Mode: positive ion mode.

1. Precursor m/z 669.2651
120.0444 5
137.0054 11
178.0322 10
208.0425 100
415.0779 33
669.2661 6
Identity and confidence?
Tentative formulas, best first: C35H45N2O7S2+ 0.12. Elutes at 5.6 min.

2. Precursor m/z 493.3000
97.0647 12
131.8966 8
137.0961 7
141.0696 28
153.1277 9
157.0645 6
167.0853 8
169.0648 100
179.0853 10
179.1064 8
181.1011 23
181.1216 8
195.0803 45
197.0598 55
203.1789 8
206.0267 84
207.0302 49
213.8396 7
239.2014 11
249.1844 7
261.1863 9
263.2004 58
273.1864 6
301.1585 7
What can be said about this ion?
Low-mass fragments fit 153.1277 C10H17O+, 141.0696 C11H9+, 137.0961 C9H13O+, 97.0647 C6H9O+. Elutes at 5.4 min.

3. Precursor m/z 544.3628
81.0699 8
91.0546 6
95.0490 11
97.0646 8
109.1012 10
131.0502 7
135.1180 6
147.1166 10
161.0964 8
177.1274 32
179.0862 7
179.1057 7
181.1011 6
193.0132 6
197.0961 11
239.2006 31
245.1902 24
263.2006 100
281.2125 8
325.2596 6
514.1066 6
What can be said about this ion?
Tentative formulas, best first: C32H50NO6+ 0.83. Under C32H50NO6+: assigned ions: 281.2125 C17H29O3+, 263.2006 C17H27O2+, 245.1902 C17H25O+, 239.2006 C15H27O2+, 197.0961 C14H13O+, 193.0132 C9H5O5+, 181.1011 C14H13+, 179.1057 C11H15O2+, 179.0862 C14H11+, 177.1274 C12H17O+, 161.0964 C11H13O+, 147.1166 C11H15+, 109.1012 C8H13+, 97.0646 C6H9O+, 95.0490 C6H7O+, 91.0546 C7H7+, 81.0699 C6H9+. Elutes at 5.5 min.

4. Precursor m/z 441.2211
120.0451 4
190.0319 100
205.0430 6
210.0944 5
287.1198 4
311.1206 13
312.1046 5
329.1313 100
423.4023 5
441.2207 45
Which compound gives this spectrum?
Tentative formulas, best first: C25H33N2O3S+ 0.46. Elutes at 5.6 min.

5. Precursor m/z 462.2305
120.0443 9 C7H6NO+
153.0908 7 C9H13O2+
178.0319 5 C9H8NOS+
190.0319 100 C10H8NOS+
208.0426 44 C10H10NO2S+
237.1849 8 C15H25O2+
444.2199 53 C25H34NO4S+ (loss of H2O)
462.2298 4 C25H36NO5S+ (precursor)
What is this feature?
C25H36NO5S+; most likely C25H35NO5S as [M+H]+. No structure assigned. Elutes at 5.5 min.

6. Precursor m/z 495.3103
81.0698 10 C6H9+
93.0699 8 C7H9+
95.0491 13 C6H7O+
95.0855 10 C7H11+
97.0647 19 C6H9O+
105.0698 8 C8H9+
107.0855 8 C8H11+
109.1010 12 C8H13+
119.0854 10 C9H11+
121.1012 9 C9H13+
129.0698 8 C10H9+
131.0490 20 C9H7O+
133.1010 12 C10H13+
139.1115 10 C9H15O+
141.0699 10 C11H9+
147.1168 12 C11H15+
153.1273 24 C10H17O+
155.0854 22 C12H11+
161.0961 11 C11H13O+
169.1007 11 C13H13+
175.1115 9 C12H15O+
177.1274 38 C12H17O+
179.0849 11 C14H11+
181.1222 26 C11H17O2+
197.0962 27 C14H13O+
201.0904 8 C13H13O2+
217.1947 11 C16H25+
221.1900 13 C15H25O+
223.2055 9 C15H27O+
233.1902 9 C16H25O+
235.2060 8 C16H27O+
239.2008 15 C15H27O2+
245.1897 35 C17H25O+
247.2049 8 C17H27O+
251.2003 21 C16H27O2+
263.2002 100 C17H27O2+
Which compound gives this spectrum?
Ion formula probably C31H43O5+. This scan alone may not settle the call. Elutes at 5.5 min.

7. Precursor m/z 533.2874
114.8957 4
149.0999 4
265.0833 17 C15H14NaO3+
291.1924 14 C16H28NaO3+
292.3611 4
303.1924 7 C17H28NaO3+
317.1627 3
322.2481 4
389.6870 3
471.2845 3 C30H40NaO3+ (loss of CH2O3)
494.2956 4
513.7911 5
515.2736 5
533.2874 100 C31H42NaO6+ (precursor)
What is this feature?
Ion formula probably C31H42NaO6+. This scan alone may not settle the call. Elutes at 5.4 min.
Possible structures for C31H42O6 [M+Na]+ (probability): Cc1ccc2oc(CC3(C(=O)OCC4(CO)CC(=CCC(CC(C)C)CC(C)C)C(=O)O4)CC3)cc2c1 0.07 | Cc1ccc2oc3c(c2c1)CCC(C(=O)OCC1(CO)CC(=CCC(CC(C)C)CC(C)C)C(=O)O1)C3 0.03 | other 0.90

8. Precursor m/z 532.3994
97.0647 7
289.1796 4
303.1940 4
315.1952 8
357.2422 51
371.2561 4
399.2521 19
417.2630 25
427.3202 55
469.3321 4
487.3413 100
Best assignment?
Losses from the precursor: C2H7N to 487.3413. Tentative formulas, best first: C32H54NO5+ 0.86. Under C32H54NO5+: peaks explained: 487.3413 C30H47O5+, 427.3202 C28H43O3+, 417.2630 C25H37O5+, 371.2561 C24H35O3+, 357.2422 C23H33O3+, 315.1952 C20H27O3+, 97.0647 C6H9O+. Elutes at 5.7 min.

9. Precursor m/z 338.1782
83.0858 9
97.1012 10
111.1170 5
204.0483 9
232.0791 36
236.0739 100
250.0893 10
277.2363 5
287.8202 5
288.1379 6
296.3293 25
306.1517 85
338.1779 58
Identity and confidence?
Losses from the precursor: CH4O to 306.1517. Low-mass fragments fit 97.1012 C7H13+, 83.0858 C6H11+. Tentative formulas, best first: C18H28NO3S+ 0.41. Elutes at 5.5 min.

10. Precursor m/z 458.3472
85.1012 25 C6H13+
89.0597 84
93.0699 17 C7H9+
97.0646 6 C6H9O+
107.0857 5 C8H11+
119.0493 4
121.0647 77 C8H9O+
133.0860 68
147.0802 14 C10H11O+
149.0963 4 C10H13O+
157.0655 31 C11H9O+
165.0910 57 C10H13O2+
177.1119 9
206.0270 4
209.1166 20 C12H17O3+
227.1279 5 C12H19O4+
247.2054 20 C17H27O+
261.2221 6
275.1392 4
279.1400 4
291.2321 24
315.1436 6
315.1797 100 C16H27O6+ (loss of C9H21N)
330.2630 3
395.2577 14
441.3210 14 C25H45O6+ (loss of NH3)
Which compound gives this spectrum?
Tentatively CCCCCCCCCc1ccc(OCCOCCOCCOCCOCCO)cc1 or a related isomer (C25H44O6, [M+NH4]+). Class: Benzene and substituted derivatives. Elutes at 5.4 min.
Possible structures for C25H44O6 [M+NH4]+ (probability): CCCCCCC(C)(C)c1ccc(OCCOCCOCCOCCOCCO)cc1 0.28 | CCCCCCCCCc1ccc(OCCOCCOCCOCCOCCO)cc1 0.14 | other 0.58

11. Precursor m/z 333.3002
85.1012 20 C6H13+
89.0598 100
91.0541 6 C7H7+
92.0575 4
107.0708 4
133.0855 13
151.0962 47 C6H15O4+ (loss of C13H26)
200.8963 4
Best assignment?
Tentatively 2-[2-(2-tridecoxyethoxy)ethoxy]ethanol, CCCCCCCCCCCCCOCCOCCOCCO or a related isomer (C19H40O4, [M+H]+). Class: Organooxygen compounds. Elutes at 5.6 min.
Possible structures for C19H40O4 [M+H]+ (probability): 2-[2-(2-tridecoxyethoxy)ethoxy]ethanol, CCCCCCCCCCCCCOCCOCCOCCO 0.62 | 2-[2-[2-(11-methyldodecoxy)ethoxy]ethoxy]ethanol, CC(C)CCCCCCCCCCOCCOCCOCCO 0.04 | other 0.34

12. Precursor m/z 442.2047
120.0444 6 C7H6NO+
137.0054 7 C7H5OS+
190.0320 25 C10H8NOS+
201.0908 13 C13H13O2+
206.0269 7 C10H8NO2S+
272.1768 14 C18H24O2+•
288.1953 5 C18H26NO2+ (loss of C7H6O2S)
305.1561 5 C18H25O2S+ (loss of C7H7NO2)
390.2058 4 C25H28NO3+ (loss of H4OS)
424.1937 100 C25H30NO3S+ (loss of H2O)
Which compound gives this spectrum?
Ion formula probably C25H32NO4S+. This ion alone may not settle the call. Elutes at 5.4 min.

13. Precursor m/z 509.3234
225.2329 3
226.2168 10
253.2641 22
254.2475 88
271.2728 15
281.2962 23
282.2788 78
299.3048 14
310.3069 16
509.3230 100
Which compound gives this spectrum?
The ion is C30H46NaO5+. This ion alone may not settle the call. Elutes at 5.7 min.

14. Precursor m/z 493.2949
83.0854 5 C6H11+
85.1011 5 C6H13+
85.9788 4
95.0853 6 C7H11+
97.0650 18 C6H9O+
113.9843 5
135.0440 8 C8H7O2+
141.0699 23 C11H9+
153.0688 4
155.0857 25 C12H11+
167.0856 10 C13H11+
169.0647 61 C12H9O+
173.0962 17 C12H13O+
177.0911 25 C11H13O2+
179.0856 11 C14H11+
181.1011 8 C14H13+
183.0797 5 C13H11O+
195.0801 30 C14H11O+
197.0586 22 C13H9O2+
197.0957 18 C14H13O+
201.0905 11 C13H13O2+
206.0263 6
209.0966 7 C15H13O+
215.1066 27 C14H15O2+
239.2005 9 C15H27O2+
245.1885 6
261.1844 100 C17H25O2+
263.2005 25 C17H27O2+
345.1799 6
450.6747 5
453.3799 6
Which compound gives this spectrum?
Ion formula probably C31H41O5+. This scan alone may not settle the call. Elutes at 5.4 min.

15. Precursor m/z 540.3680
97.0649 15 C6H9O+
107.0854 5 C8H11+
121.1010 3
153.0705 16 C12H9+
155.0854 27 C12H11+
157.0645 4 C11H9O+
161.0962 4
171.0800 19 C12H11O+
177.1275 15 C12H17O+
181.1008 4
191.1425 12 C13H19O+
199.0751 31 C13H11O2+
217.1946 3
221.0962 4 C16H13O+
221.1900 3
235.2067 4 C16H27O+
239.1068 26 C16H15O2+
245.1900 15 C17H25O+
261.2213 27 C18H29O+
263.2003 100 C17H27O2+
265.1583 5 C19H21O+
309.1479 22 C20H21O3+
375.2329 9
393.2427 56 C26H33O3+ (loss of C7H17NO2)
441.2785 3
459.2908 11 C31H39O3+ (loss of C2H11NO2)
477.2990 95 C31H41O4+ (loss of C2H9NO)
495.3097 42 C31H43O5+ (loss of C2H7N)
Annotation?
Ion formula probably C33H50NO5+. Elutes at 5.4 min.

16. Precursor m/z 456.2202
120.0441 3
137.0053 7 C7H5OS+
150.0912 8 C9H12NO+
190.0321 24 C10H8NOS+
201.0898 12 C13H13O2+
220.1695 100 C14H22NO+
272.1759 15 C18H24O2+•
288.1953 7 C18H26NO2+ (loss of C8H8O2S)
390.2083 3
424.1936 91 C25H30NO3S+ (loss of CH4O)
Which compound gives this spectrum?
C26H34NO4S+; most likely C26H33NO4S as [M+H]+. No structure assigned. This scan alone may not settle the call. Elutes at 5.6 min.
Possible structures for C26H33NO4S [M+H]+ (probability): COc1ccc2scc(C(=O)NC3C(CC=CCCCC(=O)O)CC4CC3C4(C)C)c2c1 (in silico) 0.10 | CC(CCCc1ccccc1)C(O)C=CC1CCC(=O)N1CCCc1ccc(C(=O)O)s1 0.03 | other 0.87

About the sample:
Organism or sample type: Pseudomonas
Mass spectrometer: Q Exactive
Study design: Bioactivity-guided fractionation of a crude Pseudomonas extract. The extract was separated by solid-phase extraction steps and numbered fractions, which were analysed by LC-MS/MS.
Run details: fraction: 14
Title: Fractions Pseudomonas
Accession: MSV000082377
